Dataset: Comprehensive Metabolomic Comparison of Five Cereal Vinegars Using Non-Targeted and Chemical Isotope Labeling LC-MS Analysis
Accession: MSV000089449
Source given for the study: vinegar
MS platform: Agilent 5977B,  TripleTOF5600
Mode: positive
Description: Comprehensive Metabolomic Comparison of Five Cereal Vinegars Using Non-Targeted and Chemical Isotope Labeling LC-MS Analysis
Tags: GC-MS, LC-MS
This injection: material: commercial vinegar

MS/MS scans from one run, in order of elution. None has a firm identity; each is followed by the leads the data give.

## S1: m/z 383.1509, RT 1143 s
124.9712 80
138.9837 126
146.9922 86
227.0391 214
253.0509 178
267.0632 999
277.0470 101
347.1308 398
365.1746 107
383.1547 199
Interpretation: Precursor loses 2 H2O to 347.1308. No formula scored well. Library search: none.

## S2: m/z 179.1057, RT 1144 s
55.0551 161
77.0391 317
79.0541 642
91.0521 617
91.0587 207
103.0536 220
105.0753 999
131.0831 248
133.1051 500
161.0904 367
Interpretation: Low-mass fragments fit 79.0541 C6H7+, 77.0391 C6H5+, 55.0551 C4H7+. No formula scored well. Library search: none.

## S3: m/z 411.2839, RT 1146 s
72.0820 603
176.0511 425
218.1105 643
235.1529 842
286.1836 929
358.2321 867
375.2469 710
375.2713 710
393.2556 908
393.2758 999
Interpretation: Ion formula probably C22H39N2O5+. A better scan would help confirm this.

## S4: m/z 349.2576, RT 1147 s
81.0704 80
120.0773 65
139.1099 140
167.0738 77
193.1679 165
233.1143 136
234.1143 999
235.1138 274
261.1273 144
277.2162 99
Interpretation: Low-mass fragments fit 81.0704 C6H9+. No formula scored well. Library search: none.

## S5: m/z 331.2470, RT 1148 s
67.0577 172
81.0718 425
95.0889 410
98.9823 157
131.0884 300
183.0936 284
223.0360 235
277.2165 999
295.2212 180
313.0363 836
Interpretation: Ion formula probably C18H35O5+. Much of the strong signal is not assigned to this ion.

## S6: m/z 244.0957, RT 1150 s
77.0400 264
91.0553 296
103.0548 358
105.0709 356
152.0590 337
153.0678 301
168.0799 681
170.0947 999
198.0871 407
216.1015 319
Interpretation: Ion formula C14H14NO3+; adduct and structure open.

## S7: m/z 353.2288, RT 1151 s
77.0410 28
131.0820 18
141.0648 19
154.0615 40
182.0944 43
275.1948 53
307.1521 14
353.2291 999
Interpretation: Ion formula C18H34NaO5+; adduct and structure open. This ion alone may not settle the call.

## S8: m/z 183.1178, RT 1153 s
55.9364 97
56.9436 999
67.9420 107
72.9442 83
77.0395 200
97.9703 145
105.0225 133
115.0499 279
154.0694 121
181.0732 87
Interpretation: Low-mass fragments fit 77.0395 C6H5+. No formula scored well. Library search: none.

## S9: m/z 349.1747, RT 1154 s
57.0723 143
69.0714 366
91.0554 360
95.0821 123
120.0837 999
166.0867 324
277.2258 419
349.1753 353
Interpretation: Ion C18H25N2O5+, likely [M+H]+ of C18H24N2O5; structure open.

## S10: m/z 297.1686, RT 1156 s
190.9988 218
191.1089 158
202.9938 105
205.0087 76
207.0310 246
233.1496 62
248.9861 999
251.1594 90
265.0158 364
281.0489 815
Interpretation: Reads as siloxane background ion.

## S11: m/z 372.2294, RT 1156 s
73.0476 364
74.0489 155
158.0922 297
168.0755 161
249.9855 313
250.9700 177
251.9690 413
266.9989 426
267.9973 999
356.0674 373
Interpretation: Ion formula probably C21H30N3O3+. Much of the strong signal is not assigned to this ion.

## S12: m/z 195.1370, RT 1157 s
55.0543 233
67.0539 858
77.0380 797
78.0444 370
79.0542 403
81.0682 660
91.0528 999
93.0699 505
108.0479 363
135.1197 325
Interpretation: Ion formula C12H19O2+; adduct and structure open. May be an in-source fragment.

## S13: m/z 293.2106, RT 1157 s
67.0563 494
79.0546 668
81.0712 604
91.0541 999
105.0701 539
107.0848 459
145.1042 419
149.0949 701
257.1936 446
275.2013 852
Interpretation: Ion formula C18H29O3+; adduct and structure open.

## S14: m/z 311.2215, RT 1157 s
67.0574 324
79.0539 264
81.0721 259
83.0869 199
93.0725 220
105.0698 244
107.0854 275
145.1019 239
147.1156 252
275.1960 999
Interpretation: Ion formula C18H31O4+; adduct and structure open.

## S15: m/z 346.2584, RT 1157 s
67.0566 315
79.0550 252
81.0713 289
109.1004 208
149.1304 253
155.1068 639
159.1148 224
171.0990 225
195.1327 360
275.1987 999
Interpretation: Ion formula C18H36NO5+; adduct and structure open. A better scan would help confirm this.

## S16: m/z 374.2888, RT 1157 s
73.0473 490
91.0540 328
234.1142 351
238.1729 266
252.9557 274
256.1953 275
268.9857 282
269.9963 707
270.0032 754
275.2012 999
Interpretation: Low-mass fragments fit 91.0540 C7H7+. No formula scored well. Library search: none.

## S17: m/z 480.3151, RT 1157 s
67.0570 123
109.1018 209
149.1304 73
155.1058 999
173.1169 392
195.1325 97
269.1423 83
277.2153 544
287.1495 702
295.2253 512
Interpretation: Ion C23H46NO9+, likely [M+NH4]+ of C23H42O9; structure open. Much of the strong signal is not assigned to this ion.

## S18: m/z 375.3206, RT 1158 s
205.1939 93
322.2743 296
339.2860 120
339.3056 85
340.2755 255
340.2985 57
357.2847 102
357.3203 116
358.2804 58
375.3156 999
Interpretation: No formula scored well. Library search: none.

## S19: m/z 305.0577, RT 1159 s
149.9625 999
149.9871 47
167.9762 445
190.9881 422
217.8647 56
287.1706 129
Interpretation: Reads as inorganic or metal-containing ion.

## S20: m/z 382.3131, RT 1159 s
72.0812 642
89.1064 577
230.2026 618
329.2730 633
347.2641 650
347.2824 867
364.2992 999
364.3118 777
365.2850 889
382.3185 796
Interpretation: Ion formula probably C22H41N2O3+. What was isolated is the M+1 isotope of that ion.

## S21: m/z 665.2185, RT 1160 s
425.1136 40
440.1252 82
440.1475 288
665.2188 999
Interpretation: Ion formula probably C33H38NaO13+. This ion alone may not settle the call.
Peak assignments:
- 665.2188 = C33H38NaO13+ precursor
- 440.1252 = C25H21NaO6+•

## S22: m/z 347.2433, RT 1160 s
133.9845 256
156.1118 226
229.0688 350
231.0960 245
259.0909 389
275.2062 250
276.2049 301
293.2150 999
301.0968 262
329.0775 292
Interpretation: Ion formula probably C18H35O6+. Much of the strong signal is not assigned to this ion.

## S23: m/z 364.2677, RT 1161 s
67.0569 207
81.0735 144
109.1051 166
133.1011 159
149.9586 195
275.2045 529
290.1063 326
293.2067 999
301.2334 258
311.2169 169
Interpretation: Ion formula probably C18H38NO6+. This ion alone may not settle the call. Much of the strong signal is not assigned to this ion.

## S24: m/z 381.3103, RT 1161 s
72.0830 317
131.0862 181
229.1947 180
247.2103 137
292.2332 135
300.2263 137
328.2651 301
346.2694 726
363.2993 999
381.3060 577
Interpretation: Low-mass fragments fit 131.0862 C10H11+. No formula scored well. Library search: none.

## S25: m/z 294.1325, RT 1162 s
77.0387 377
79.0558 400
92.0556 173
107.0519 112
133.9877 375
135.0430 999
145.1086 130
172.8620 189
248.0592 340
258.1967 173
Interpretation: Low-mass fragments fit 77.0387 C6H5+. No formula scored well. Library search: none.

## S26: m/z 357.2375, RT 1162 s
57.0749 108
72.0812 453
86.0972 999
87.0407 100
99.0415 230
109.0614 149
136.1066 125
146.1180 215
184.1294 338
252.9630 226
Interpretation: Ion formula probably C18H33N2O5+.
Peak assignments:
- 146.1180 = C7H16NO2+
- 109.0614 = C2H9N2O3+
- 86.0972 = C5H12N+
- 72.0812 = C4H10N+

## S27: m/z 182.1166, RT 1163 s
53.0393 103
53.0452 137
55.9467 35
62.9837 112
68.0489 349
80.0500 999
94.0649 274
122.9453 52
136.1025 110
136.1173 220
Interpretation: Ion C10H16NO2+, likely [M+H]+ of C10H15NO2; structure open. A better scan would help confirm this.
Peak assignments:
- 94.0649 = C6H8N+
- 80.0500 = C5H6N+
- 68.0489 = C4H6N+
- 53.0393 = C4H5+

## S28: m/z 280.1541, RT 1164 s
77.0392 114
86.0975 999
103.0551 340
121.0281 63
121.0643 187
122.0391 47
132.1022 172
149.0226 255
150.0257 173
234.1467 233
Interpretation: Ion formula probably C15H22NO4+.
Peak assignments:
- 149.0226 = C8H5O3+
- 132.1022 = C6H14NO2+
- 121.0643 = C8H9O+
- 121.0281 = C7H5O2+
- 103.0551 = C8H7+
- 86.0975 = C5H12N+
- 77.0392 = C6H5+

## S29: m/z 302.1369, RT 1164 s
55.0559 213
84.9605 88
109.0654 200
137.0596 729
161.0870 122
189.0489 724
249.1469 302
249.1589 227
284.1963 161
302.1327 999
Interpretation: Ion formula probably C15H21NNaO4+. This ion alone may not settle the call.

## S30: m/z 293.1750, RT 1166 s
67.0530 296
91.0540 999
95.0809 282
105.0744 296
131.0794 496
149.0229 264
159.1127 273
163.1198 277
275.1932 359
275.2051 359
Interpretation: Ion formula probably C17H25O4+.

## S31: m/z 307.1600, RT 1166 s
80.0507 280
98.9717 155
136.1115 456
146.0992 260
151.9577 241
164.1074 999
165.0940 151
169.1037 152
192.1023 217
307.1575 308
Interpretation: Low-mass fragments fit 80.0507 C5H6N+. No formula scored well. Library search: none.

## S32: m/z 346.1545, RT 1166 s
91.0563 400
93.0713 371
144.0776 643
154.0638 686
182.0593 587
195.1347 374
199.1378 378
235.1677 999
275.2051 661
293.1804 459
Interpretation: No formula scored well. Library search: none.

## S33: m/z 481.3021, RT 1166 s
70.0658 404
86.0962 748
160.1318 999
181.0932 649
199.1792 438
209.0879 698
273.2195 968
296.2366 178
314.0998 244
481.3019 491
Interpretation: Low-mass fragments fit 86.0962 C5H12N+, 70.0658 C4H8N+. No formula scored well. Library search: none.

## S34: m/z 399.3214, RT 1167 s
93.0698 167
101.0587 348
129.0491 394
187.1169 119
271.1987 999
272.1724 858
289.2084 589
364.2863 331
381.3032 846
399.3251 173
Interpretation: Precursor loses H2O + NH3 to 364.2863. Low-mass fragments fit 93.0698 C7H9+. No formula scored well. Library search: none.
